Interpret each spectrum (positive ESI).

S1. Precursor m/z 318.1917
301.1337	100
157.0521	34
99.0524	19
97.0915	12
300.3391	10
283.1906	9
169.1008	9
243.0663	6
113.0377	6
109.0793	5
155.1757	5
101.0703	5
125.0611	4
Composition C15H28NO6+; not identified further. This scan alone may not settle the call. Much of the strong signal is not assigned to this ion. Observed at 10.3 min.

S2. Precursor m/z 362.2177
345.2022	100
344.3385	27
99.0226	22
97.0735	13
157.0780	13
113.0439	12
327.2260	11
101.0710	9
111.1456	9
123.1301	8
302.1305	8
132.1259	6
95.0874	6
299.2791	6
Composition C17H32NO7+; not identified further. This scan alone may not settle the call. Observed at 10.1 min.

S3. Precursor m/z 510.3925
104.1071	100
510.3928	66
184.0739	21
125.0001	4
Probably LPC O-18:0, C26H56NO6P, as [M+H]+. Observed at 10.0 min.
Annotated peaks: m/z 510.3928 precursor | m/z 184.0739 C5H15NO4P+ | m/z 125.0001 C2H6O4P+ | m/z 104.1071 C5H14NO+

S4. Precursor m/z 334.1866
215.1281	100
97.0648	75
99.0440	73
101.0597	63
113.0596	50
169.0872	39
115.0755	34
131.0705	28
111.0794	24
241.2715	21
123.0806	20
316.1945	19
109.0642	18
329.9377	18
Tentative composition C15H28NO7+. This spectrum alone may not be enough to confirm it. Observed at 10.2 min.
Annotated peaks: m/z 215.1281 C11H19O4+ | m/z 169.0872 C9H13O3+ | m/z 131.0705 C6H11O3+ | m/z 123.0806 C8H11O+ | m/z 115.0755 C6H11O2+ | m/z 113.0596 C6H9O2+ | m/z 109.0642 C7H9O+ | m/z 101.0597 C5H9O2+ | m/z 99.0440 C5H7O2+ | m/z 97.0648 C6H9O+

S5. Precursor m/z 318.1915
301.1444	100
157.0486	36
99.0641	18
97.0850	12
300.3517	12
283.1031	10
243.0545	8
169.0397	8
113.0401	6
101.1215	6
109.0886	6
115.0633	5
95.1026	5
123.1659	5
Composition C15H28NO6+; not identified further. This scan alone may not settle the call. Much of the strong signal is not assigned to this ion. Observed at 10.4 min.

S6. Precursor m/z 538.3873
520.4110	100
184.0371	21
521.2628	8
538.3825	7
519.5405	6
Composition C27H57NO7P+; not identified further. This scan alone may not settle the call. Much of the strong signal is not assigned to this ion. Observed at 10.1 min.

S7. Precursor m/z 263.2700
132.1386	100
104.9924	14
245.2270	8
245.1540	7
Tentative composition C14H35N2O2+. Observed at 10.4 min.
Annotated peaks: m/z 132.1386 C7H18NO+

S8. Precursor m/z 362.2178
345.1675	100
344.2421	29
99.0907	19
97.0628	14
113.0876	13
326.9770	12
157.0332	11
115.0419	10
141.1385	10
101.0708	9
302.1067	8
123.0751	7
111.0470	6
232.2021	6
Composition C17H32NO7+; not identified further. This scan alone may not settle the call. Observed at 10.2 min.

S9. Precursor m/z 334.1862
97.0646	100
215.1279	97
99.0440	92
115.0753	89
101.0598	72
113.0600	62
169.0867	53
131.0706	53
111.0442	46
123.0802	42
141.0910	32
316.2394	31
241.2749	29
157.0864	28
Tentative composition C15H28NO7+. This spectrum alone may not be enough to confirm it. Observed at 10.3 min.
Annotated peaks: m/z 215.1279 C11H19O4+ | m/z 169.0867 C9H13O3+ | m/z 157.0864 C8H13O3+ | m/z 141.0910 C8H13O2+ | m/z 131.0706 C6H11O3+ | m/z 123.0802 C8H11O+ | m/z 115.0753 C6H11O2+ | m/z 113.0600 C6H9O2+ | m/z 111.0442 C6H7O2+ | m/z 101.0598 C5H9O2+ | m/z 99.0440 C5H7O2+ | m/z 97.0646 C6H9O+

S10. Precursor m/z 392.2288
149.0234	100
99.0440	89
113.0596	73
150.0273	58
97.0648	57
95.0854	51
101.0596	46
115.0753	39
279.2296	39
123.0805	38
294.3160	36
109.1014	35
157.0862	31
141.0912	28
Fragments with one fitting formula: 157.0862 C8H13O3+, 141.0912 C8H13O2+, 123.0805 C8H11O+, 109.1014 C8H13+, 99.0440 C5H7O2+, 97.0648 C6H9O+, 95.0854 C7H11+. Observed at 10.0 min.

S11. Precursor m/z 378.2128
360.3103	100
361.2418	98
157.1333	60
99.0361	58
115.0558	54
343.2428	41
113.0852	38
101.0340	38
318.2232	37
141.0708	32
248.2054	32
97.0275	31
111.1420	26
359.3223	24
Fragments with one fitting formula: 141.0708 C11H9+, 101.0340 C3H5N2O2+. Observed at 10.2 min.

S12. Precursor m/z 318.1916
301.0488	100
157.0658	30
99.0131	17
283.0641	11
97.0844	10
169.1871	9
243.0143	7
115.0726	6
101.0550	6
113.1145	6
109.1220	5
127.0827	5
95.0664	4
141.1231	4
Composition C15H28NO6+; not identified further. This scan alone may not settle the call. Much of the strong signal is not assigned to this ion. Observed at 10.0 min.

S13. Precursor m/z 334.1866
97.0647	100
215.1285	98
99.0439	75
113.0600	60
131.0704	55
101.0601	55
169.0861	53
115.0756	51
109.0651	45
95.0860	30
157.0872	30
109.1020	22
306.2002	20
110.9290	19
Tentative composition C15H28NO7+. This spectrum alone may not be enough to confirm it. Observed at 10.0 min.
Annotated peaks: m/z 215.1285 C11H19O4+ | m/z 169.0861 C9H13O3+ | m/z 131.0704 C6H11O3+ | m/z 115.0756 C6H11O2+ | m/z 113.0600 C6H9O2+ | m/z 109.1020 C8H13+ | m/z 109.0651 C7H9O+ | m/z 101.0601 C5H9O2+ | m/z 99.0439 C5H7O2+ | m/z 97.0647 C6H9O+ | m/z 95.0860 C7H11+

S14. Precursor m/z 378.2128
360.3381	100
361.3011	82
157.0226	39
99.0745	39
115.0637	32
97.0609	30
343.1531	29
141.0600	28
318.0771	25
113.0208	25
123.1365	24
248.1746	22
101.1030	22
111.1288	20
Tentative composition C17H32NO8+. This scan alone may not settle the call. Observed at 10.1 min.

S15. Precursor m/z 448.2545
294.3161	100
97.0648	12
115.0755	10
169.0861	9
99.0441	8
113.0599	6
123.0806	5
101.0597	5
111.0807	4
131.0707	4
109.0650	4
Candidate ion formulas, none certain: C22H42NO4S2+ 0.12. Fragments with one fitting formula: 115.0755 C6H11O2+, 113.0599 C6H9O2+, 99.0441 C5H7O2+, 97.0648 C6H9O+. Observed at 10.3 min.

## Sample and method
Source: Homo sapiens
MS platform: LTQ Velos ETD
Method: LC-MS/MS lipidomics, positive mode
Material: blood plasma
Project: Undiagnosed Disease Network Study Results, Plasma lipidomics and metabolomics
